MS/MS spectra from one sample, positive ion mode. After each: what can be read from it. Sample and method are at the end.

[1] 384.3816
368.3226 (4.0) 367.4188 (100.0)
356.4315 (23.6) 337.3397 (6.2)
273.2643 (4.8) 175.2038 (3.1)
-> Ion formula probably C24H50NO2+. Much of the strong signal is not assigned to this ion. RT 2493 s.

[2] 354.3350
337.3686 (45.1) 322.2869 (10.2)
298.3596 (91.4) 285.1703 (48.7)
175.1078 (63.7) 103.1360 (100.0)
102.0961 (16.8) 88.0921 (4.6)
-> Ion formula probably C22H44NO2+. This scan alone may not settle the call. Much of the strong signal is not assigned to this ion. RT 2487 s.

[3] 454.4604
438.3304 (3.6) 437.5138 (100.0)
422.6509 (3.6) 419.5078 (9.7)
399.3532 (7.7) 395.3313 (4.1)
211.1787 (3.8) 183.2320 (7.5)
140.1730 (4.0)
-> Ion formula probably C29H60NO2+. Another ion of the same compound would help confirm this. Much of the strong signal is not assigned to this ion. RT 2494 s.

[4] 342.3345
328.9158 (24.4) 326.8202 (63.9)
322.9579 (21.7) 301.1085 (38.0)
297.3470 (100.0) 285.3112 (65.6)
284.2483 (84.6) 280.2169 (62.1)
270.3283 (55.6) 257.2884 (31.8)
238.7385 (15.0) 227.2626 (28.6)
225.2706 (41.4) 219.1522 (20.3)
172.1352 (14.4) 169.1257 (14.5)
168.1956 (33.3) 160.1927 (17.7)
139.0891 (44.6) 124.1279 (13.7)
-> Ion formula probably C21H44NO2+. This scan alone may not settle the call. Much of the strong signal is not assigned to this ion. RT 2498 s.

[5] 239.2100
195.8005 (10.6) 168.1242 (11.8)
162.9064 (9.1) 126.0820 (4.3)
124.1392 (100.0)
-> The ion is C14H27N2O+. This scan alone may not settle the call. Much of the strong signal is not assigned to this ion. RT 2485 s.

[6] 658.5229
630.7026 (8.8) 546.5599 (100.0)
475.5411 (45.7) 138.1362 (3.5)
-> Reads as inorganic or metal-containing ion. RT 2515 s.

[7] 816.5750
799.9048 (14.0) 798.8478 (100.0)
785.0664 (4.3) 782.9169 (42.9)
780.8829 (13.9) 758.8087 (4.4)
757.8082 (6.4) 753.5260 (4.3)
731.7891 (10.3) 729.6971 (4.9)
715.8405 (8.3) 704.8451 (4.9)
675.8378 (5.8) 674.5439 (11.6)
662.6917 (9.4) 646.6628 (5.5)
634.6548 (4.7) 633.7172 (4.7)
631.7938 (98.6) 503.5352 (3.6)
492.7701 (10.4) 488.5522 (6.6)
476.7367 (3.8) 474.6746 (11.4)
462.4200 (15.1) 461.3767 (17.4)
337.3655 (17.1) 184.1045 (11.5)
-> Ion formula probably C44H83NO10P+. This scan alone may not settle the call. Much of the strong signal is not assigned to this ion. RT 2524 s.

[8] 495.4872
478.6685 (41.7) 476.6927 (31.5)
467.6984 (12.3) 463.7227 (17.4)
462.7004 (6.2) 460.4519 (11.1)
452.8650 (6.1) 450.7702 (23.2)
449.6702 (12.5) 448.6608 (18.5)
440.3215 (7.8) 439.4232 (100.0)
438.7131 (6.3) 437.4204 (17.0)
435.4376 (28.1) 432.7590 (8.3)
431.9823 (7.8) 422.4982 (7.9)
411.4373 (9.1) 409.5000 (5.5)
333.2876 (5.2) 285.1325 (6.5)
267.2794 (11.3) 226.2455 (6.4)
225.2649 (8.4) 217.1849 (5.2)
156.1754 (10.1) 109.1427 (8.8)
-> Mass differences fit H2O + NH3 to 460.4519, C4H8 to 439.4232. Small ions: 156.1754 C10H22N+. No formula scored well. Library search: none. RT 2481 s.

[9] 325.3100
307.2987 (69.4) [C21H39O+ (H2O lost)] 307.2633 (17.3)
289.2891 (100.0) [C21H37+ (2 H2O lost)] 268.0045 (11.9)
211.0358 (12.7) 205.1933 (16.4)
195.1747 (17.5) [C13H23O+] 191.1799 (13.0)
181.1580 (14.3) [C12H21O+] 177.1644 (24.1) [C13H21+]
167.1440 (17.4) [C11H19O+] 163.1482 (44.1) [C12H19+]
153.1277 (22.0) [C10H17O+] 151.1488 (19.6) [C11H19+]
149.1317 (47.5) [C11H17+] 139.1119 (37.1) [C9H15O+]
139.0771 (12.9) 137.1336 (16.4) [C10H17+]
135.1169 (37.8) [C10H15+] 125.1335 (17.0) [C9H17+]
123.1170 (47.8) [C9H15+] 121.1013 (26.5) [C9H13+]
111.1172 (48.5) [C8H15+] 111.0806 (15.9) [C7H11O+]
109.1012 (60.7) [C8H13+] 97.1012 (70.8) [C7H13+]
97.0642 (15.3) [C6H9O+] 95.0856 (69.6) [C7H11+]
-> Ion C21H41O2+, likely [M+H]+ of C21H40O2; structure open. Class: Fatty Acyls. RT 2510 s.

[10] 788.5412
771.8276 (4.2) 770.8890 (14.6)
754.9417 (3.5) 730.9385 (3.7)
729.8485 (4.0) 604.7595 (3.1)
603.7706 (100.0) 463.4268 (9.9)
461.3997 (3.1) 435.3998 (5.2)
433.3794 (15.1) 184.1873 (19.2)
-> Ion formula probably C42H79NO10P+. Much of the strong signal is not assigned to this ion. RT 2478 s.

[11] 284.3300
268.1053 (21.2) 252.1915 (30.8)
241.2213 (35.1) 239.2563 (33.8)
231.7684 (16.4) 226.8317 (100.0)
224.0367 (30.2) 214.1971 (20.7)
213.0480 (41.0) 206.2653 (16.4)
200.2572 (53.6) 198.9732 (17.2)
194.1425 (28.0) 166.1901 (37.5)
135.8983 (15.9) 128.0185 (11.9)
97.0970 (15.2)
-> Ion formula probably C19H42N+. Much of the strong signal is not assigned to this ion. RT 2509 s.

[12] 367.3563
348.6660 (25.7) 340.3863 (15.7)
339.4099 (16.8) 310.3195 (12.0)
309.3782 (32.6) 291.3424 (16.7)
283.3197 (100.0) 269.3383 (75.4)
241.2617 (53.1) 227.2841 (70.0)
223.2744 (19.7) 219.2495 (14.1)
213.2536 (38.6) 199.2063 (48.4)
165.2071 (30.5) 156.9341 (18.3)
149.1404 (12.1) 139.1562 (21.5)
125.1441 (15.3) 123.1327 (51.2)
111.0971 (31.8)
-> Ion formula probably C24H47O2+. Much of the strong signal is not assigned to this ion. RT 2477 s.

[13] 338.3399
338.3415 (100.0) [C22H44NO+ (precursor)] 321.3151 (11.8) [C22H41O+ (NH3 lost)]
303.3044 (14.6) [C22H39+ (H2O + NH3 lost)] 240.2318 (3.2) [C15H30NO+ (C7H14 lost)]
177.1635 (4.2) [C13H21+] 170.1538 (3.4) [C10H20NO+]
163.1480 (7.2) [C12H19+] 156.1385 (4.3) [C9H18NO+]
153.1274 (3.6) [C10H17O+] 149.1324 (10.6) [C11H17+]
142.1225 (6.0) [C8H16NO+] 139.1116 (5.3) [C9H15O+]
135.1168 (13.8) [C10H15+] 128.1070 (9.6) [C7H14NO+]
125.1324 (3.9) [C9H17+] 125.0961 (5.5) [C8H13O+]
123.1169 (7.1) [C9H15+] 121.1012 (10.3) [C9H13+]
114.0914 (12.9) [C6H12NO+] 111.1169 (13.8) [C8H15+]
111.0805 (7.4) [C7H11O+] 109.1012 (13.1) [C8H13+]
107.0856 (5.3) [C8H11+] 100.0757 (9.0) [C5H10NO+]
97.1012 (25.0) [C7H13+] 97.0649 (5.9) [C6H9O+]
95.0856 (17.5) [C7H11+] 93.0699 (3.8) [C7H9+]
-> A weak lead: FA 22:1 amide, C22H43NO, [M+H]+. RT 2474 s.

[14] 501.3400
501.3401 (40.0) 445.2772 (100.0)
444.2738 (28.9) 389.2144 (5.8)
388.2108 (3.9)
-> Mass differences fit C4H8 to 445.2772. Formula candidates: C27H49O8+, score 0.48. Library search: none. RT 2494 s.

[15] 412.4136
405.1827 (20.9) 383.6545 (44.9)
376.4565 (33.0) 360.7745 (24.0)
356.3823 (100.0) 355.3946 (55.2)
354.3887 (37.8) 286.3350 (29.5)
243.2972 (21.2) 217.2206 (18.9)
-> Ion formula probably C26H54NO2+. Much of the strong signal is not assigned to this ion. RT 2517 s.

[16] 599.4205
599.4222 (31.0) [C37H60O4P+ (precursor)] 543.3593 (88.2) [C33H52O4P+ (C4H8 lost)]
487.2968 (100.0) [C29H44O4P+] 431.2344 (12.9) [C25H36O4P+]
314.3414 (8.3) 286.3102 (8.6)
-> Ion C37H60O4P+, likely [M+H]+ of C37H59O4P; structure open. RT 2507 s.

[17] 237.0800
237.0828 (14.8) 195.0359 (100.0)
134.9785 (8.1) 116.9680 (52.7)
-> Likely calcium adduct ion: CaC8H21O3S+. RT 2474 s.

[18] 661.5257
643.7236 (15.1) 605.6285 (3.3)
549.5507 (3.4) 548.5602 (6.7)
184.1102 (100.0) [C6H19NO3P+]
-> Probably SM 31:1;O2, C36H73N2O6P, as [M+H]+. This scan alone may not settle the call. RT 2512 s.

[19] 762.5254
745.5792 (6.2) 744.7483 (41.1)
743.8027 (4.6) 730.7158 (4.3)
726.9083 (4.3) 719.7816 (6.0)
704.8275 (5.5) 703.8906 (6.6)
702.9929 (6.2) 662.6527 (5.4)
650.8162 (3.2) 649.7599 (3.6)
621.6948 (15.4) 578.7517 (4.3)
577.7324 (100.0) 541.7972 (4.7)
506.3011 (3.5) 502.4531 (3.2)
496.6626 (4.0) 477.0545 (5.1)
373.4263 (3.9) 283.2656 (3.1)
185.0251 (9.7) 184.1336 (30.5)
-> Ion formula probably C40H77NO10P+. This scan alone may not settle the call. Much of the strong signal is not assigned to this ion. RT 2489 s.

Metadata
Source: Homo sapiens
Mass spectrometer: LTQ Orbitrap Velos
Time: 12 h
Material: primary human airway epithelial cells
Method: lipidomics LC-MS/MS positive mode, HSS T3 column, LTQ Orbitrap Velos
Treatment: mock infection
Project: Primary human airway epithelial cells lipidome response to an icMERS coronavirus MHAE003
